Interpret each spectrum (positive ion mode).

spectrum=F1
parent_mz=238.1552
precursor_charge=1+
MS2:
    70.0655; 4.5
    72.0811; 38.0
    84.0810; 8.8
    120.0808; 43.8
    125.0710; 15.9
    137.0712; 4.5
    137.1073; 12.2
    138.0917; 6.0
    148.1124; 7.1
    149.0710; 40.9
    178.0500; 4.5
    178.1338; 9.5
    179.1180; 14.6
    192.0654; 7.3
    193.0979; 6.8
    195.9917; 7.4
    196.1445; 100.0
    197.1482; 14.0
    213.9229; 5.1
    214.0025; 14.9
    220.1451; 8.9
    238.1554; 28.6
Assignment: Likely formula C12H19N3O2 ([M+H]+, ion C12H20N3O2+). Elutes at 1.1 min.
Fragment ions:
  70.0655 C4H8N+
  72.0811 C4H10N+
  84.0810 C5H10N+
  120.0808 C8H10N+
  125.0710 C6H9N2O+
  137.0712 C7H9N2O+
  137.1073 C8H13N2+
  138.0917 C8H12NO+
  148.1124 C10H14N+
  149.0710 C8H9N2O+
  178.1338 C10H16N3+
  179.1180 C10H15N2O+
  193.0979 C10H13N2O2+
  196.1445 C10H18N3O+
  220.1451 C12H18N3O+
  238.1554 C12H20N3O2+ (precursor)

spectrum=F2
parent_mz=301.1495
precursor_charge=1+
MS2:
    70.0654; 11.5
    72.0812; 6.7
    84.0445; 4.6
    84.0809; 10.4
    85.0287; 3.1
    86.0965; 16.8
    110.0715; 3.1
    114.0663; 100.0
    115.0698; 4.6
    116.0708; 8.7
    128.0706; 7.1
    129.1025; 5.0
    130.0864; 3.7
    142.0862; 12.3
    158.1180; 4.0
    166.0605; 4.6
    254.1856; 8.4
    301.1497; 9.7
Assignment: Likely formula C12H20N4O5 ([M+H]+, ion C12H21N4O5+). Elutes at 1.1 min.
Fragment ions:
  70.0654 C4H8N+
  72.0812 C4H10N+
  84.0445 C4H6NO+
  84.0809 C5H10N+
  86.0965 C5H12N+
  114.0663 C4H8N3O+
  128.0706 C6H10NO2+
  129.1025 C6H13N2O+
  142.0862 C7H12NO2+
  166.0605 C7H8N3O2+
  301.1497 C12H21N4O5+ (precursor)

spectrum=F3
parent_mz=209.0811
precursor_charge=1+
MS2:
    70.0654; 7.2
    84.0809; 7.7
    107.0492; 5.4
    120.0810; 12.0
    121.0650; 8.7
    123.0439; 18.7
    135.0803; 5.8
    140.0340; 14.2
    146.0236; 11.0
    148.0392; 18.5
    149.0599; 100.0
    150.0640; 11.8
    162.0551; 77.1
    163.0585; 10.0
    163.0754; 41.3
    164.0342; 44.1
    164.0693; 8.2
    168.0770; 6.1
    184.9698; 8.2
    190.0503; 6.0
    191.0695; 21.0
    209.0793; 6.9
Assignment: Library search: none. No confident formula. Losses from the precursor: H2O to 191.0695, CH2O2 to 163.0754, C2H4O2 to 149.0599. Low-mass fragments fit 140.0340 C6H6NO3+, 70.0654 C4H8N+. Elutes at 1.1 min.

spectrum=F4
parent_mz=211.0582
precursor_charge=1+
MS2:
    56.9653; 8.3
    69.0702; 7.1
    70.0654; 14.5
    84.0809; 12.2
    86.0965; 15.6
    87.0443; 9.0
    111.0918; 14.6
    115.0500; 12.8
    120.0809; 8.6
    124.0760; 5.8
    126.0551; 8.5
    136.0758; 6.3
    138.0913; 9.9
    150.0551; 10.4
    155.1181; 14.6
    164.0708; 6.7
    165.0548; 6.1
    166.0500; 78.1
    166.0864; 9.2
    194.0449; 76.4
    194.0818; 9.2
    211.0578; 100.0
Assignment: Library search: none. No confident formula. Low-mass fragments fit 115.0500 C4H7N2O2+, 87.0443 C4H7O2+, 69.0702 C5H9+. Elutes at 1.0 min.

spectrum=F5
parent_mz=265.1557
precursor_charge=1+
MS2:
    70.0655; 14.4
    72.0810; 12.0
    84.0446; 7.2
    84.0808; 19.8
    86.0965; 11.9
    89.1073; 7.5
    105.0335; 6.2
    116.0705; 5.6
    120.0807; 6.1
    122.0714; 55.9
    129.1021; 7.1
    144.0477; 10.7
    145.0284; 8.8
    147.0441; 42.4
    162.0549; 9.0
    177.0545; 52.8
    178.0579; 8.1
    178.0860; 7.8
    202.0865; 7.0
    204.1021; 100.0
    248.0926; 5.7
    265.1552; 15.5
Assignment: Likely formula C14H20N2O3 ([M+H]+, ion C14H21N2O3+). This scan alone may not settle the call. Elutes at 1.1 min.
Chance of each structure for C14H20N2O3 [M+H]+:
  N-(5-aminopentyl)-3-(3,4-dihydroxyphenyl)prop-2-enamide, NCCCCCNC(=O)C=Cc1ccc(O)c(O)c1 (in silico) (0.16)
  something else (0.84)
Fragment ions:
  70.0655 C4H8N+
  72.0810 C4H10N+
  84.0446 C4H6NO+
  84.0808 C5H10N+
  86.0965 C5H12N+
  89.1073 C4H13N2+
  105.0335 C7H5O+
  116.0705 C5H10NO2+
  120.0807 C8H10N+
  129.1021 C6H13N2O+
  145.0284 C9H5O2+
  147.0441 C9H7O2+
  162.0549 C9H8NO2+
  177.0545 C10H9O3+
  178.0860 C10H12NO2+
  202.0865 C12H12NO2+
  204.1021 C12H14NO2+
  265.1552 C14H21N2O3+ (precursor)

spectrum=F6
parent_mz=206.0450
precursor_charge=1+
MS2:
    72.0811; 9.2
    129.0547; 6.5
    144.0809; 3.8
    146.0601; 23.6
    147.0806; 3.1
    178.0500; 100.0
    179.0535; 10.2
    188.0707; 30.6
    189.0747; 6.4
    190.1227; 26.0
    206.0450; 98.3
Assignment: [M+H]+ of C10H7NO4, probably xanthurenic acid, O=C(O)c1cc(O)c2cccc(O)c2n1. Class: Quinolines and derivatives. Elutes at 1.1 min.
Chance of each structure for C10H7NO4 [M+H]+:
  xanthurenic acid, O=C(O)c1cc(O)c2cccc(O)c2n1 (0.73)
  something else (0.27)
Fragment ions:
  178.0500 C9H8NO3+
  206.0450 C10H8NO4+ (precursor)

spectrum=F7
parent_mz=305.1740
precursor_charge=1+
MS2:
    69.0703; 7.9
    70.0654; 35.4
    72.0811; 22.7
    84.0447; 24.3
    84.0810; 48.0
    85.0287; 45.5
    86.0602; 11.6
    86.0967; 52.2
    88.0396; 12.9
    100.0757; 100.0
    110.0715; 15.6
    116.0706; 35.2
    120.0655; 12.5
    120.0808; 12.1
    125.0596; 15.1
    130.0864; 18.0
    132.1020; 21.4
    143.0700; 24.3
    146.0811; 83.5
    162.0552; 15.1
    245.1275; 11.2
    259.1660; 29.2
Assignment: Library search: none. No confident formula. Low-mass fragments fit 120.0808 C8H10N+, 116.0706 C5H10NO2+, 88.0396 C3H6NO2+, 86.0967 C5H12N+, 86.0602 C4H8NO+, 85.0287 C4H5O2+, 84.0810 C5H10N+, 84.0447 C4H6NO+, 72.0811 C4H10N+, 70.0654 C4H8N+, 69.0703 C5H9+. Elutes at 1.2 min.

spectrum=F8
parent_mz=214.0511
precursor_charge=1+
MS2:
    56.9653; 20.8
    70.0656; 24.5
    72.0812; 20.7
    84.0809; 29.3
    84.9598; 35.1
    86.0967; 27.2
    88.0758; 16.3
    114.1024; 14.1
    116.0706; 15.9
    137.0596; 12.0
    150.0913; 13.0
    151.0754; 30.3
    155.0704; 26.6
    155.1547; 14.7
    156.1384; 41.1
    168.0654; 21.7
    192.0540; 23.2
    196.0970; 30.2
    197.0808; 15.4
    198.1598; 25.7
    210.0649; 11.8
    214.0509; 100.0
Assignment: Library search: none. No confident formula. Elutes at 1.0 min.

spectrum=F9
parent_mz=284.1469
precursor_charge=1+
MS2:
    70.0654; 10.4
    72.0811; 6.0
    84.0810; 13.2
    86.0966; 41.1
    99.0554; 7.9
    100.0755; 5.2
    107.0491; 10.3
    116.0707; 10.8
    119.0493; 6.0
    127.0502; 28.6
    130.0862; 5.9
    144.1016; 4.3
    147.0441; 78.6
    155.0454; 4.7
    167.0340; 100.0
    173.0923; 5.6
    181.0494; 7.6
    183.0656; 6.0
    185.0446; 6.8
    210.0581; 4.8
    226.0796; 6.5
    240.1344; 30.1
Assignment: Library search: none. No confident formula. Low-mass fragments fit 116.0707 C5H10NO2+, 99.0554 C4H7N2O+, 86.0966 C5H12N+, 84.0810 C5H10N+, 72.0811 C4H10N+, 70.0654 C4H8N+. Elutes at 1.2 min.

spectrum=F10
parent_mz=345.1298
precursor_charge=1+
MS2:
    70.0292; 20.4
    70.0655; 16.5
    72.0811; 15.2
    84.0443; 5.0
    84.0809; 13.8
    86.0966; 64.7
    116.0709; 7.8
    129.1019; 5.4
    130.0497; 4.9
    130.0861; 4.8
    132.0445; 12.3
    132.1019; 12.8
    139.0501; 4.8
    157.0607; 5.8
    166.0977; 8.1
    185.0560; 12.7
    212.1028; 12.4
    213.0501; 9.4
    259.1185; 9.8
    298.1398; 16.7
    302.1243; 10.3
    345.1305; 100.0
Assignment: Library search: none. Formula candidates: C14H21N2O8+ (score 0.60, explains 89%). If right, neutral C14H20N2O8, [M+H]+. Under C14H21N2O8+: peaks explained: 302.1243 C13H20NO7+, 259.1185 C12H19O6+, 213.0501 C8H9N2O5+, 185.0560 C7H9N2O4+, 157.0607 C6H9N2O3+, 139.0501 C6H7N2O2+, 132.1019 C6H14NO2+, 132.0445 C8H6NO+, 130.0861 C6H12NO2+, 130.0497 C5H8NO3+, 129.1019 C6H13N2O+, 116.0709 C5H10NO2+, 86.0966 C5H12N+, 84.0809 C5H10N+, 84.0443 C4H6NO+, 72.0811 C4H10N+, 70.0655 C4H8N+, 70.0292 C3H4NO+. Losses from the precursor: HNCO to 302.1243. Elutes at 1.1 min.

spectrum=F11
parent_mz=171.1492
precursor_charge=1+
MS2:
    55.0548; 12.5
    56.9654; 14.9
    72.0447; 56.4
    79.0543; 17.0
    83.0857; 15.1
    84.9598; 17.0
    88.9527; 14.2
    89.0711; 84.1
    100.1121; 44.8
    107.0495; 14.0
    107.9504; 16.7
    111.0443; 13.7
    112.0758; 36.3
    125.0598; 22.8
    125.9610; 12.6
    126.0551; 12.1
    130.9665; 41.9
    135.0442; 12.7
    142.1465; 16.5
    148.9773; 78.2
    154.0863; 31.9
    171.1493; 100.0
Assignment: Likely formula C9H18N2O ([M+H]+, ion C9H19N2O+). Elutes at 1.0 min.

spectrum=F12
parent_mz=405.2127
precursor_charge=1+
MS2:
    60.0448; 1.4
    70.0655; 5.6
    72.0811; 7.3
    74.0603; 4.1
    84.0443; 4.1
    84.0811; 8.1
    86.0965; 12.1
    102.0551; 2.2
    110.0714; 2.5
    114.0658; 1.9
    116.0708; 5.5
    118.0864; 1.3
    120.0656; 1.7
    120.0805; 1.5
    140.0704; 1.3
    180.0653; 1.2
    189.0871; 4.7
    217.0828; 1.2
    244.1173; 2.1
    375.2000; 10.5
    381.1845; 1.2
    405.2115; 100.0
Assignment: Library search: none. No confident formula. Low-mass fragments fit 120.0805 C8H10N+, 120.0656 C4H10NO3+, 118.0864 C5H12NO2+, 116.0708 C5H10NO2+, 114.0658 C4H8N3O+, 102.0551 C4H8NO2+, 86.0965 C5H12N+, 84.0811 C5H10N+, 84.0443 C4H6NO+, 74.0603 C3H8NO+, 72.0811 C4H10N+, 70.0655 C4H8N+, 60.0448 C2H6NO+. Elutes at 1.2 min.

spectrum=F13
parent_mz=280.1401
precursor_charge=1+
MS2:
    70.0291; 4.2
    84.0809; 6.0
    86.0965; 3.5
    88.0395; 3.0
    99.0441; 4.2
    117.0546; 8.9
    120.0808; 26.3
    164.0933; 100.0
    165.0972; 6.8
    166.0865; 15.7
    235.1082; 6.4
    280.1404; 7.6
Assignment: Best ion formula, uncertain: C12H18N5O3+. Elutes at 1.1 min.
Chance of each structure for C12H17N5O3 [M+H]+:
  CN(C)c1ncnc2c1ncn2C1CC(O)C(CO)O1 (0.08)
  N6-Ethyl-deoxyadenosine, CCNc1ncnc2c1ncn2C1CC(O)C(CO)O1 (0.04)
  something else (0.88)
Fragment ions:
  70.0291 C3H4NO+
  84.0809 C5H10N+
  99.0441 C5H7O2+
  117.0546 C5H9O3+
  120.0808 C8H10N+
  164.0933 C7H10N5+
  166.0865 C9H12NO2+
  280.1404 C12H18N5O3+ (precursor)

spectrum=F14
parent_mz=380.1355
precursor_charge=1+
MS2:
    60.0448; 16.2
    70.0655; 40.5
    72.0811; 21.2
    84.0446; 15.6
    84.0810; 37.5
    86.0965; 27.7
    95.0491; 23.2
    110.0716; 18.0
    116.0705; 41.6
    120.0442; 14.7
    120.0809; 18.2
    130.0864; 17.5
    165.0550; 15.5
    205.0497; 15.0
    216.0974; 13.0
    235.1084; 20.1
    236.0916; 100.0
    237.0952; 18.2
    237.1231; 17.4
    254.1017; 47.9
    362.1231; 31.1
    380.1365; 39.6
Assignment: Best ion formula, uncertain: C18H22NO8+. This scan alone may not settle the call. Elutes at 1.0 min.
Fragment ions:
  60.0448 C2H6NO+
  70.0655 C4H8N+
  72.0811 C4H10N+
  84.0446 C4H6NO+
  84.0810 C5H10N+
  86.0965 C5H12N+
  95.0491 C6H7O+
  116.0705 C5H10NO2+
  120.0442 C7H6NO+
  120.0809 C8H10N+
  130.0864 C6H12NO2+
  165.0550 C9H9O3+
  205.0497 C11H9O4+
  236.0916 C12H14NO4+
  254.1017 C12H16NO5+
  362.1231 C18H20NO7+
  380.1365 C18H22NO8+ (precursor)

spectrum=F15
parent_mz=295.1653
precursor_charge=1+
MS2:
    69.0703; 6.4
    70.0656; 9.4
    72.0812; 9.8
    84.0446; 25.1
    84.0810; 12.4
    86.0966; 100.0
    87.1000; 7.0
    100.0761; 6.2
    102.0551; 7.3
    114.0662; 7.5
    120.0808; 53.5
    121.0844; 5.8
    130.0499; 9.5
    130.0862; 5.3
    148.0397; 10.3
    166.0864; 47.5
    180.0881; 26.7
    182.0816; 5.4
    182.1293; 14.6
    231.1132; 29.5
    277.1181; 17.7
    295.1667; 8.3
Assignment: Likely H-Leu-Tyr-OH, CC(C)CC(N)C(=O)NC(Cc1ccc(O)cc1)C(=O)O or a close isomer (C15H22N2O4, [M+H]+). Class: Carboxylic acids and derivatives. Elutes at 1.1 min.
Fragment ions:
  69.0703 C5H9+
  70.0656 C4H8N+
  72.0812 C4H10N+
  84.0446 C4H6NO+
  84.0810 C5H10N+
  86.0966 C5H12N+
  100.0761 C5H10NO+
  102.0551 C4H8NO2+
  120.0808 C8H10N+
  130.0499 C5H8NO3+
  130.0862 C6H12NO2+
  148.0397 C8H6NO2+
  166.0864 C9H12NO2+
  182.0816 C9H12NO3+
  231.1132 C13H15N2O2+
  295.1667 C15H23N2O4+ (precursor)

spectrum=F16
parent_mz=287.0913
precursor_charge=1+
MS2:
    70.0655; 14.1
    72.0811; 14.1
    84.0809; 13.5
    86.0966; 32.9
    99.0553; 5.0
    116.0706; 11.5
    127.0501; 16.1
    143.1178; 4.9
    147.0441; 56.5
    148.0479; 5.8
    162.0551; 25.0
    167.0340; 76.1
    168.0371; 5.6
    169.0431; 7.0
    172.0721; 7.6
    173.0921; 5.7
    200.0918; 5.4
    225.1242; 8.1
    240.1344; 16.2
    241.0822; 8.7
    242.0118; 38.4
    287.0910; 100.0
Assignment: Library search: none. No confident formula. Low-mass fragments fit 127.0501 C5H7N2O2+, 116.0706 C5H10NO2+, 99.0553 C4H7N2O+, 86.0966 C5H12N+, 84.0809 C5H10N+, 72.0811 C4H10N+, 70.0655 C4H8N+. Elutes at 1.1 min.

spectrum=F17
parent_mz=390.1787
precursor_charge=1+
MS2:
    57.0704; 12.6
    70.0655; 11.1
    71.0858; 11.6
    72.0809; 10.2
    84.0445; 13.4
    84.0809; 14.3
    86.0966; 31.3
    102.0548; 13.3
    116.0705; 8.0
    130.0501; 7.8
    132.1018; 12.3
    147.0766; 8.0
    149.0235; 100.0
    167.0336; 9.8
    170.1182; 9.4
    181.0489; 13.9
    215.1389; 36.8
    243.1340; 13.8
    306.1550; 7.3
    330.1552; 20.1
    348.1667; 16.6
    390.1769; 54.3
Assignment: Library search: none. No confident formula. Losses from the precursor: C2H2O to 348.1667. Low-mass fragments fit 170.1182 C9H16NO2+, 130.0501 C5H8NO3+, 116.0705 C5H10NO2+, 102.0548 C4H8NO2+, 86.0966 C5H12N+, 84.0809 C5H10N+, 84.0445 C4H6NO+, 72.0809 C4H10N+, 71.0858 C5H11+, 70.0655 C4H8N+, 57.0704 C4H9+. Elutes at 1.1 min.

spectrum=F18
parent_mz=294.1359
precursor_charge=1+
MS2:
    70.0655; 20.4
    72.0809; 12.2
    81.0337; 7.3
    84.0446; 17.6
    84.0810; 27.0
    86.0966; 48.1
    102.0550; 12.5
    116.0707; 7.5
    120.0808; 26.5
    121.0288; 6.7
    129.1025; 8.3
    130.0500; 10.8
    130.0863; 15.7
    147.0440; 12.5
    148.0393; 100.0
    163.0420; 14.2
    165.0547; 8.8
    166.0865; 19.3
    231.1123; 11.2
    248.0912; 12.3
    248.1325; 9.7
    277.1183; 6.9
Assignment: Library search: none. Formula candidates: C12H24NO5S+ (score 0.41, explains 88%). Low-mass fragments fit 130.0500 C5H8NO3+, 129.1025 C6H13N2O+, 120.0808 C8H10N+, 116.0707 C5H10NO2+, 102.0550 C4H8NO2+, 86.0966 C5H12N+, 84.0810 C5H10N+, 84.0446 C4H6NO+, 72.0809 C4H10N+, 70.0655 C4H8N+. Elutes at 1.1 min.

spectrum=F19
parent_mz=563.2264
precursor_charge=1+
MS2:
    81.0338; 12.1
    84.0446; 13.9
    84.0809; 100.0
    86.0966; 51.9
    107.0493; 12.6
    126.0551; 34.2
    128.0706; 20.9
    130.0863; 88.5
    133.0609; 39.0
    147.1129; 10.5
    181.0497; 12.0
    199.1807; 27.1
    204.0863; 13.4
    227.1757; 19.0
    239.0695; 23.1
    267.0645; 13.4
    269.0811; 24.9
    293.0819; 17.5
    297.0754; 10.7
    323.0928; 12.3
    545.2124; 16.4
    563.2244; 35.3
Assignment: Best ion formula, uncertain: C27H35N2O11+. This scan alone may not settle the call. Elutes at 1.1 min.
Fragment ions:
  81.0338 C5H5O+
  84.0446 C4H6NO+
  84.0809 C5H10N+
  86.0966 C5H12N+
  107.0493 C7H7O+
  126.0551 C6H8NO2+
  128.0706 C6H10NO2+
  130.0863 C6H12NO2+
  133.0609 C4H9N2O3+
  147.1129 C6H15N2O2+
  181.0497 C9H9O4+
  199.1807 C11H23N2O+
  204.0863 C8H14NO5+
  227.1757 C12H23N2O2+
  239.0695 C15H11O3+
  267.0645 C16H11O4+
  269.0811 C16H13O4+
  297.0754 C17H13O5+
  323.0928 C19H15O5+
  545.2124 C27H33N2O10+
  563.2244 C27H35N2O11+ (precursor)

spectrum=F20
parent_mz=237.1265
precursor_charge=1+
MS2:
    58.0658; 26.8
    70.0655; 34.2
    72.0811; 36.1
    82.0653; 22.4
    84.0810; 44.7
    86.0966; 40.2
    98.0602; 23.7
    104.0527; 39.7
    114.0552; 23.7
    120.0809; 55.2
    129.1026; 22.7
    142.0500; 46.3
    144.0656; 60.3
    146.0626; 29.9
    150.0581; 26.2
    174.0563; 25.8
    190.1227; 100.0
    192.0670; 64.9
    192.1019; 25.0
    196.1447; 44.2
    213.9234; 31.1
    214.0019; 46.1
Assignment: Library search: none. No confident formula. Losses from the precursor: C3H9NO2 to 146.0626. Low-mass fragments fit 129.1026 C6H13N2O+, 86.0966 C5H12N+, 84.0810 C5H10N+, 72.0811 C4H10N+, 70.0655 C4H8N+, 58.0658 C3H8N+. Elutes at 1.1 min.

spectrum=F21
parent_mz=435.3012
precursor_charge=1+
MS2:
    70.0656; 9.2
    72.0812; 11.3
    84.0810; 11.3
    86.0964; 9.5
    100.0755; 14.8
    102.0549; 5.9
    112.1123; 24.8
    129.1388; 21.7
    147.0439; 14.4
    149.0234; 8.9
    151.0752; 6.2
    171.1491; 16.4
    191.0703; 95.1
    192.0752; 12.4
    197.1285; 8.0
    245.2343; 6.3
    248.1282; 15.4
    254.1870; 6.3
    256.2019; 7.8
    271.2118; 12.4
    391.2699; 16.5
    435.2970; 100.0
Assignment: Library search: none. No confident formula. Low-mass fragments fit 129.1388 C7H17N2+, 112.1123 C7H14N+, 102.0549 C4H8NO2+, 86.0964 C5H12N+, 84.0810 C5H10N+, 72.0812 C4H10N+, 70.0656 C4H8N+. Elutes at 1.0 min.

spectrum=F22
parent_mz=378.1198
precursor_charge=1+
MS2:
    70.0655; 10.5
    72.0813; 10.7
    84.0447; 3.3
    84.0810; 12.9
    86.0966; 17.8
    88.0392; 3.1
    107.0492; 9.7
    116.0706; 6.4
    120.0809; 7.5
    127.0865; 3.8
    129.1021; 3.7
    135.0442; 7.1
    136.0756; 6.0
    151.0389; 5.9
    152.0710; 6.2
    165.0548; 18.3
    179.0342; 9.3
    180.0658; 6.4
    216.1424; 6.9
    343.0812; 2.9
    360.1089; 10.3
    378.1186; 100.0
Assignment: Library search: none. Formula candidates: C15H24NO8S+ (score 0.13, explains 93%). Losses from the precursor: H2O to 360.1089, H2O + NH3 to 343.0812. Low-mass fragments fit 152.0710 C8H10NO2+, 120.0809 C8H10N+, 116.0706 C5H10NO2+, 88.0392 C3H6NO2+, 86.0966 C5H12N+, 84.0810 C5H10N+, 84.0447 C4H6NO+, 72.0813 C4H10N+, 70.0655 C4H8N+. Elutes at 1.2 min.

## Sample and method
Organism: Mus musculus
Mass spectrometer: Q Exactive
Preparation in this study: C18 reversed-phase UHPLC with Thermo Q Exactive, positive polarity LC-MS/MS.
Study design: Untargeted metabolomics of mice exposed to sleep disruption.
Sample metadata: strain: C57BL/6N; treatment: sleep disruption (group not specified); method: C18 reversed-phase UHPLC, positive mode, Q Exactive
Study: ONR MouseStudy
MassIVE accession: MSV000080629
